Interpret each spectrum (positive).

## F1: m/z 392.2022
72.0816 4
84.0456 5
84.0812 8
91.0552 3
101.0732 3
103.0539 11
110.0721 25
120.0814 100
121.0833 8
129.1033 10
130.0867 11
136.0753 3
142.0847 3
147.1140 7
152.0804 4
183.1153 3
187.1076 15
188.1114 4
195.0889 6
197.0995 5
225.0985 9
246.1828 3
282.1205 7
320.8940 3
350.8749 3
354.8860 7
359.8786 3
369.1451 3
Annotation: By mass alone: 129.1033 C6H13N2O+, 120.0814 C8H10N+, 84.0812 C5H10N+. Often a marker: 120.0814 (phenylalanine immonium); isomers are possible. RT 2.5 min.

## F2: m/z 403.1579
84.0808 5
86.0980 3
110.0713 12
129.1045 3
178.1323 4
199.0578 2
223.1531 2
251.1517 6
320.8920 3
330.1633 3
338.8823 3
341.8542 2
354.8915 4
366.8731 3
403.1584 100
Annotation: By mass alone: 110.0713 C5H8N3+, 84.0808 C5H10N+. Often a marker: 110.0713 (histidine immonium), 84.0808 (lysine or pipecolate immonium); isomers are possible. RT 2.5 min.

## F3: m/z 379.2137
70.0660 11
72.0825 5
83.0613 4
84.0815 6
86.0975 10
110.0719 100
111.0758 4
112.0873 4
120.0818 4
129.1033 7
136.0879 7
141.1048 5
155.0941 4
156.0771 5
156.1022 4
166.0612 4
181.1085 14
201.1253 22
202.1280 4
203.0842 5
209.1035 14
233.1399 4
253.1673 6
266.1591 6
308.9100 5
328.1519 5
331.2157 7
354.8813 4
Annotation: By mass alone: 129.1033 C6H13N2O+, 86.0975 C5H12N+, 84.0815 C5H10N+, 70.0660 C4H8N+. RT 2.7 min.

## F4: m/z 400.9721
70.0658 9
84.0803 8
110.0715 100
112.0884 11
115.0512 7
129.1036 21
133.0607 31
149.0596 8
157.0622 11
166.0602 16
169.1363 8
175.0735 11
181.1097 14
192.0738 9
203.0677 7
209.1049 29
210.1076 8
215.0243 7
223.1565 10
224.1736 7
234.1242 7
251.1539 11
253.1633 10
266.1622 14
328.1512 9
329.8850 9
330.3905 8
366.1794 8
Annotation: By mass alone: 129.1036 C6H13N2O+, 110.0715 C5H8N3+, 84.0803 C5H10N+, 70.0658 C4H8N+. Often a marker: 110.0715 (histidine immonium); isomers are possible. RT 2.7 min.

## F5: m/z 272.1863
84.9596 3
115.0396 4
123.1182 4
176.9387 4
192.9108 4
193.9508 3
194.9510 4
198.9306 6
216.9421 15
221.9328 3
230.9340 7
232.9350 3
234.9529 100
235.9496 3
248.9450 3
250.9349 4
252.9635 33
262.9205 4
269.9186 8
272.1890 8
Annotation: Likely inorganic or metal-containing ion. (p = 0.80). RT 2.5 min.

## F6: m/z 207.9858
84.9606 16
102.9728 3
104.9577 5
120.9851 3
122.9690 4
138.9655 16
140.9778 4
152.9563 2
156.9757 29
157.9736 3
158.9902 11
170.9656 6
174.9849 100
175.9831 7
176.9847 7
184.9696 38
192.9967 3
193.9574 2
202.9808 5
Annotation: Likely inorganic or metal-containing ion. (p = 0.80). RT 2.6 min.

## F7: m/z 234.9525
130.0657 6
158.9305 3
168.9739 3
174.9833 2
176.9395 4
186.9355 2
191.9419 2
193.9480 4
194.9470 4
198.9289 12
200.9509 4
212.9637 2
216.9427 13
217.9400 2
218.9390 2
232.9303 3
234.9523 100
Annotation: Likely inorganic or metal-containing ion. (p = 0.80). RT 2.8 min.

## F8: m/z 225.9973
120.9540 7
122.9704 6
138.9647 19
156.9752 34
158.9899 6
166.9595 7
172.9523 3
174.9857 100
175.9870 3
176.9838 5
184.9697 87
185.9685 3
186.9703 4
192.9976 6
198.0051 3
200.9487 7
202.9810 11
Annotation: Likely inorganic or metal-containing ion. (p = 0.80). RT 2.6 min.

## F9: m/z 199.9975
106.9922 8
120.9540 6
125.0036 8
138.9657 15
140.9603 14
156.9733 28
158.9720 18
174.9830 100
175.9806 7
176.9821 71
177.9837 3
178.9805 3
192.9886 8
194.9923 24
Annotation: Likely inorganic or metal-containing ion. (p = 0.80). RT 2.6 min.

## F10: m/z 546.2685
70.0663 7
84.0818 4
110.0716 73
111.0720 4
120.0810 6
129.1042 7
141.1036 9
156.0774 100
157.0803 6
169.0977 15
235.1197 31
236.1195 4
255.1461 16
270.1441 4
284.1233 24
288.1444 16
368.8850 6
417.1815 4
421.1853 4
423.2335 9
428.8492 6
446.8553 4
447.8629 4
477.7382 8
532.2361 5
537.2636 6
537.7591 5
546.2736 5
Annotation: By mass alone: 141.1036 C7H13N2O+, 120.0810 C8H10N+, 70.0663 C4H8N+. RT 2.7 min.

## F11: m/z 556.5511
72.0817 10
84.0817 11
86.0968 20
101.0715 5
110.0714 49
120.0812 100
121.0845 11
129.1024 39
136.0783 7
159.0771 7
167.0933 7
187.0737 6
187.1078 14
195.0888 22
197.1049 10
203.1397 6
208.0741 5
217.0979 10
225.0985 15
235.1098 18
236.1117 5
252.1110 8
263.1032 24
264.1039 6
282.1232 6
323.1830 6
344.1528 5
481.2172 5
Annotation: By mass alone: 159.0771 C6H11N2O3+, 120.0812 C8H10N+, 110.0714 C5H8N3+, 86.0968 C5H12N+, 84.0817 C5H10N+, 72.0817 C4H10N+. Often a marker: 120.0812 (phenylalanine immonium), 110.0714 (histidine immonium), 86.0968 (leucine or isoleucine immonium); isomers are possible. RT 2.7 min.

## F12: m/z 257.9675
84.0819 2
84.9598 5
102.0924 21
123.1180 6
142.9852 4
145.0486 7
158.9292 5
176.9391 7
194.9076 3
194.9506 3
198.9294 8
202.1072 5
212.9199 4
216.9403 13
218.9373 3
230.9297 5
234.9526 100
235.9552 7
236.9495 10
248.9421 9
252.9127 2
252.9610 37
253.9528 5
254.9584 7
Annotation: Likely inorganic or metal-containing ion. (p = 0.80). RT 2.7 min.

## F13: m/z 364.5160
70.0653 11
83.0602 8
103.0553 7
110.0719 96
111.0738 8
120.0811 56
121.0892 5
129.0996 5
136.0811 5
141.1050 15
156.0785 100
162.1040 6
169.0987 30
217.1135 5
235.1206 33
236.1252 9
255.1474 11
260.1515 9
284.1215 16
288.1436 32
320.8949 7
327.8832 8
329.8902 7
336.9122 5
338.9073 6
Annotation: By mass alone: 120.0811 C8H10N+, 103.0553 C8H7+, 83.0602 C4H7N2+, 70.0653 C4H8N+. Often a marker: 120.0811 (phenylalanine immonium); isomers are possible. RT 2.7 min.

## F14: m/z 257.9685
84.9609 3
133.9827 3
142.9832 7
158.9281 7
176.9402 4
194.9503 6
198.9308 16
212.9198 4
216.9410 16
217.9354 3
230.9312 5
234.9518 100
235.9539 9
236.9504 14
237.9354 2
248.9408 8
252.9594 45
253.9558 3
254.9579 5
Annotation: Likely inorganic or metal-containing ion. (p = 0.80). RT 2.7 min.

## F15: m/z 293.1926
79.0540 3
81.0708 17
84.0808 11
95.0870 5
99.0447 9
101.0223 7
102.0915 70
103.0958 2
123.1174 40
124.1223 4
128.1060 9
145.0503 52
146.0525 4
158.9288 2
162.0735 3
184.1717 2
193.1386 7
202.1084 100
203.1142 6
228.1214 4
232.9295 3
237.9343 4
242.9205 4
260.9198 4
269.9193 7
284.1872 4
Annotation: By mass alone: 123.1174 C9H15+, 84.0808 C5H10N+, 81.0708 C6H9+. RT 2.6 min.

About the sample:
Organism: Mus musculus
MS platform: impact
Preparation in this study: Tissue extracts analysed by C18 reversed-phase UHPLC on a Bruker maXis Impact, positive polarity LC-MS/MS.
Study design: Untargeted metabolomics of mouse reproductive tract tissue after vaginal colonization with GBS, Candida or Trichomonas. Tissues sampled are vagina, cervix and uterus at different days post colonization.
Method: C18 RP-UHPLC positive maXis Impact
Treatment: GBS colonization
Material: cervix
MassIVE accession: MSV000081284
